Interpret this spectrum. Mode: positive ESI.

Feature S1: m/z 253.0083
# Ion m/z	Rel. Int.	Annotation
78.9562	8
134.9454	7
136.9613	3
163.0133	37	C3H9NaO4P+
176.9924	100	C3H7NaO5P+
207.0030	16	C4H9NaO6P+
253.0084	86	C5H11NaO8P+ precursor
Ion C5H11NaO8P+, likely [M+Na]+ of C5H11O8P; structure open. tR 63 s.

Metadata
Organism or sample type: Stachytarpheta cayennensis
Acquired on: Q Exactive
Latitude and longitude as deposited: 21.63 N, 158.05 W
Material: plant
Method: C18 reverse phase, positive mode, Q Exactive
Extract: methanol-water (4:1)
Data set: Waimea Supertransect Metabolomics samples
